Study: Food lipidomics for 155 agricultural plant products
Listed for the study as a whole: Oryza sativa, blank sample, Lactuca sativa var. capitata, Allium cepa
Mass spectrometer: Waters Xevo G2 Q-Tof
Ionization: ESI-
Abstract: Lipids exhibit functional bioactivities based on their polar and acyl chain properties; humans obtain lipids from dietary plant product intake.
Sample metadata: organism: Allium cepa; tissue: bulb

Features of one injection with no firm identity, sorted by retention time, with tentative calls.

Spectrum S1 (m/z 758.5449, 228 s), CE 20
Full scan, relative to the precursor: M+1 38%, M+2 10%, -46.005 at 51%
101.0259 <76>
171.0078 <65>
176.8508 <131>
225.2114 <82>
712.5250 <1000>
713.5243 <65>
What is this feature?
Ion formula C41H76NO11-; adduct and structure open. This scan alone may not settle the call. Much of the strong signal is not assigned to this ion.

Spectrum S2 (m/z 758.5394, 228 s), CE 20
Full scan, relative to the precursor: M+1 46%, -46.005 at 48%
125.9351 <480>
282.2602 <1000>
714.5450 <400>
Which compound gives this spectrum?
Ion formula probably C41H76NO11-. This ion alone may not settle the call. Much of the strong signal is not assigned to this ion.

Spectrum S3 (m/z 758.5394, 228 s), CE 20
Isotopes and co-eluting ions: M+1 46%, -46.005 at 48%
127.8440 <323>
277.2130 <279>
391.2319 <294> "C19H35O8-"
712.5159 <1000> "C40H72O10-•"
Best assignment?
Ion formula C41H76NO11-; adduct and structure open. Class: Sphingolipids. This scan alone may not settle the call.

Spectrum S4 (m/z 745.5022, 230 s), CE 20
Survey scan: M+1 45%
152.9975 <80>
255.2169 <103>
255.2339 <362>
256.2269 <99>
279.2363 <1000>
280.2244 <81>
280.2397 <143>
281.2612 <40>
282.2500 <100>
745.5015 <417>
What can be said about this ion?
Ion formula C40H74O10P-; adduct and structure open. This scan alone may not settle the call. Much of the strong signal is not assigned to this ion.

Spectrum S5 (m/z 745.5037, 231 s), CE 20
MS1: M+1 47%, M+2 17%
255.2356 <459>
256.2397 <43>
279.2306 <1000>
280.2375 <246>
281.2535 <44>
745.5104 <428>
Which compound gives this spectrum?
Ion formula C40H74O10P-; adduct and structure open. This scan alone may not settle the call.

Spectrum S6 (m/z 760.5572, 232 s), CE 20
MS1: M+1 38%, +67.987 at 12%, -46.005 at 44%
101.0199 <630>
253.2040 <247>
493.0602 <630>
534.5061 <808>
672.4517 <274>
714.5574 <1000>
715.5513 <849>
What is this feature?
Ion formula C41H78NO11-; adduct and structure open.

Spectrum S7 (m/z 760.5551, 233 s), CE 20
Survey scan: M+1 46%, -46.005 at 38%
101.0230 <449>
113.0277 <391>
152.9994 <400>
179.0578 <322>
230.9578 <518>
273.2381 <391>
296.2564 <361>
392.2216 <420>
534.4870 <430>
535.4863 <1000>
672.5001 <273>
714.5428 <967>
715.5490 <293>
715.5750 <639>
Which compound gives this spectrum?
Ion formula probably C41H78NO11-.

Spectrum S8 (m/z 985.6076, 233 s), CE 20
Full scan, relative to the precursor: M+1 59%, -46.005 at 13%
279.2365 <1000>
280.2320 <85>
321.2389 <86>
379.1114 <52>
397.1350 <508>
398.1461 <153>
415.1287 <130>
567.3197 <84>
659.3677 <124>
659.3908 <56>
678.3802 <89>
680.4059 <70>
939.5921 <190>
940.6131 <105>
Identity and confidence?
Ion formula probably C52H90O15P-.

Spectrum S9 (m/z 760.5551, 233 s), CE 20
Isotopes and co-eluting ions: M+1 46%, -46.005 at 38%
113.0354 <1000>
119.0374 <122> "C7H5NO-•"
120.0939 <143> "C9H12-•"
204.0869 <286> "C8H14NO5-"
415.2179 <197> "C17H35O11-"
534.4998 <395>
535.4971 <775>
552.4980 <163> "C34H66NO4-"
672.4742 <184> "C36H66NO10- (loss of C5H12O)"
714.5381 <177>
714.5718 <238>
715.5411 <231> "C40H75O10- (loss of CH3NO)"
Best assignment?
Ion formula probably C41H78NO11-. This ion alone may not settle the call.

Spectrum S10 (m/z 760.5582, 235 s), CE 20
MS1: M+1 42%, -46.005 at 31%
101.0254 <228> "C4H5O3-"
119.0373 <1000> "C7H5NO-•"
256.2303 <253>
270.2387 <418>
277.2165 <380> "C18H29O2-"
281.2430 <506>
310.1151 <734> "C11H20NO9-"
319.1998 <266>
326.2601 <468> "C23H34O-•"
433.2351 <316>
535.4992 <228>
552.4926 <279> "C38H64O2-•"
717.1144 <253>
Annotation?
Ion formula probably C41H78NO11-.

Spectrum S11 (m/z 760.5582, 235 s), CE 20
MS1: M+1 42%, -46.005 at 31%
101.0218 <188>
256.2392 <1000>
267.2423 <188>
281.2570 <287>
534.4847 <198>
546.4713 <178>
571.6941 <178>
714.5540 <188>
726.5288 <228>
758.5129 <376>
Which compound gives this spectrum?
Ion formula C41H78NO11-; adduct and structure open. This scan alone may not settle the call.

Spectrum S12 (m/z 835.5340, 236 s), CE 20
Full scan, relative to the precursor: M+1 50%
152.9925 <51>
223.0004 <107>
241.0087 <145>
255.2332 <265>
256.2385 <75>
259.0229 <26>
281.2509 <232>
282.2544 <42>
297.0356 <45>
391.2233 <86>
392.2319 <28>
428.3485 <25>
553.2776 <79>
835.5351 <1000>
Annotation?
Ion formula C43H80O13P-; adduct and structure open.

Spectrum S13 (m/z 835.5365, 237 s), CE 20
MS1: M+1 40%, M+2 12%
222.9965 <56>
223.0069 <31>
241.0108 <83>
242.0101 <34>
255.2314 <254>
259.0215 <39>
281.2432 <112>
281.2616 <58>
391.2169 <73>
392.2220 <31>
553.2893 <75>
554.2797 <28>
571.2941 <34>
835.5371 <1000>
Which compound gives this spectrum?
Ion formula C43H80O13P-; adduct and structure open. This scan alone may not settle the call.

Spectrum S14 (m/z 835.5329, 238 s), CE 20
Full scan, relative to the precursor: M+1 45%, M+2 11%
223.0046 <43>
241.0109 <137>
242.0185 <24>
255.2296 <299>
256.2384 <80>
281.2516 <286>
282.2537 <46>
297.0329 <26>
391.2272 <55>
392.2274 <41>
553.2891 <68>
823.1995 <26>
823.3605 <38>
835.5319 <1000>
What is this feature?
Ion formula C43H80O13P-; adduct and structure open. This scan alone may not settle the call.

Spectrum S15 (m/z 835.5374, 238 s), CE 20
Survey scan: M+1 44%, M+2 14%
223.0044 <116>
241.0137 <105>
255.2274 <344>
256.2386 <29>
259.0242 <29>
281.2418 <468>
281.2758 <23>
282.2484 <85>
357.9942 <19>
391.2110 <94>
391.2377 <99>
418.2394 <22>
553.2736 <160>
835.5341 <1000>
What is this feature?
Tentatively the lipid PI 34:1 (C43H81O13P, [M-H]-).

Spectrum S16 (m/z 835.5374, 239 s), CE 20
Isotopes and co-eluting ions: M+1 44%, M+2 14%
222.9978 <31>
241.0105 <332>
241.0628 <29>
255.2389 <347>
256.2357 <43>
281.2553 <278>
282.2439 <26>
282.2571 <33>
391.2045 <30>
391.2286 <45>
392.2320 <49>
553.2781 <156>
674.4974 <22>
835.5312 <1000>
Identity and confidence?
Ion formula C43H80O13P-; adduct and structure open.

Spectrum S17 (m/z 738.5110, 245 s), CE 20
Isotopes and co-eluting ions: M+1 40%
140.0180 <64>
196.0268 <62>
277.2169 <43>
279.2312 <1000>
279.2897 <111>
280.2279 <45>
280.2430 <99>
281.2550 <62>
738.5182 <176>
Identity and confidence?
Ion formula C41H73NO8P-; adduct and structure open. This scan alone may not settle the call.

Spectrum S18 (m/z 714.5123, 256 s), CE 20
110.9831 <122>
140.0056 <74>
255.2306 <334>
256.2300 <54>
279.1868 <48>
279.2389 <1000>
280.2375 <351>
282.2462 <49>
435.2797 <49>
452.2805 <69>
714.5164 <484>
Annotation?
Ion formula C39H73NO8P-; adduct and structure open. This scan alone may not settle the call. Much of the strong signal is not assigned to this ion.

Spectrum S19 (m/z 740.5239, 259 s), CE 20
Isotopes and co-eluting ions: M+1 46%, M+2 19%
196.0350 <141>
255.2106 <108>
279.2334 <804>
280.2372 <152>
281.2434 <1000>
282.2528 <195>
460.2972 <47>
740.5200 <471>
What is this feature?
Ion formula C41H75NO8P-; adduct and structure open. This scan alone may not settle the call.

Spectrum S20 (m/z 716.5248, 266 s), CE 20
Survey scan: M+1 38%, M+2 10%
255.2346 <324> "C16H31O2-"
256.2405 <51>
281.2486 <1000> "C18H33O2-"
282.2553 <257>
452.2788 <63> "C21H43NO7P-"
716.5217 <261> "C39H75NO8P- precursor"
Annotation?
Tentatively the lipid PE 34:1 (C39H76NO8P, [M-H]-).

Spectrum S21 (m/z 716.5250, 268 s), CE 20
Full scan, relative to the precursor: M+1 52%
255.2342 <337> "C16H31O2-"
256.2359 <67>
281.2483 <1000> "C18H33O2-"
282.2516 <259>
716.5292 <159> "C39H75NO8P- precursor"
Annotation?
Tentatively the lipid PE 34:1 (C39H76NO8P, [M-H]-). This scan alone may not settle the call.

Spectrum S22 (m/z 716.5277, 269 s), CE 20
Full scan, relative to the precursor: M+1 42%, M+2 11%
255.2322 <359> "C16H31O2-"
256.2393 <51>
281.2498 <1000> "C18H33O2-"
281.3280 <57>
282.2540 <206>
716.5251 <266> "C39H75NO8P- precursor"
Annotation?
Tentatively the lipid PE 34:1 (C39H76NO8P, [M-H]-).

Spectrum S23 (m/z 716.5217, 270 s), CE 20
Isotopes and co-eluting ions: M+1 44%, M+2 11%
255.2316 <306> "C16H31O2-"
281.2485 <1000> "C18H33O2-"
282.2530 <214>
716.5231 <306> "C39H75NO8P- precursor"
What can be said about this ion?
Tentatively the lipid PE 34:1 (C39H76NO8P, [M-H]-).

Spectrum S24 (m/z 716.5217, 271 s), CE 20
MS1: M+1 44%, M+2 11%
255.2302 <367>
281.2493 <1000> "C18H33O2-"
282.2489 <135>
453.2755 <41>
716.5259 <235> "C39H75NO8P- precursor"
Annotation?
Tentatively the lipid PE 34:1 (C39H76NO8P, [M-H]-).

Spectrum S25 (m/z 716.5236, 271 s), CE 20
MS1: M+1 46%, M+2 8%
140.0042 <84>
255.2351 <324>
281.2490 <1000> "C18H33O2-"
282.2394 <62>
282.2539 <162>
452.2928 <52>
716.5309 <191> "C39H75NO8P- precursor"
What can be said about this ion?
Tentatively the lipid PE 34:1 (C39H76NO8P, [M-H]-).

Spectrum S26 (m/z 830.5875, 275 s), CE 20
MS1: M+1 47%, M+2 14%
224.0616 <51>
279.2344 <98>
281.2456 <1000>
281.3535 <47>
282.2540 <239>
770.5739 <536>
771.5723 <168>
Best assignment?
Ion formula C45H85NO10P-; adduct and structure open. This scan alone may not settle the call. Much of the strong signal is not assigned to this ion.

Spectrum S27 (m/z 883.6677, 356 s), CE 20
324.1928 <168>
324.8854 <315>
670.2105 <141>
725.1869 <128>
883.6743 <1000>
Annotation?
Ion formula probably C54H91O9-. This scan alone may not settle the call.

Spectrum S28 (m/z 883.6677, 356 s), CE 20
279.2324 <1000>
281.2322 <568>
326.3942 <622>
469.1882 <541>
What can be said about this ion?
Likely CCCCCC=CCC=CCCCCCCCC(=O)OCC1OC(OC2CCC3(C)C(=CCC4C3CCC3(C)C(C(C)CCC(CC)C(C)C)CCC43)C2)C(O)C(O)C1O or a close isomer (C53H90O7, [M+HCOO]-).

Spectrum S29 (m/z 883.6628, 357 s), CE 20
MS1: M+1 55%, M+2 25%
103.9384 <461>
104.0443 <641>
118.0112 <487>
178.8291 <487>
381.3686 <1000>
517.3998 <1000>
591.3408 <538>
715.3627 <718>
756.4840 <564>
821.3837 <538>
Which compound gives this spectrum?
Ion formula probably C54H91O9-. This scan alone may not settle the call. Much of the strong signal is not assigned to this ion.
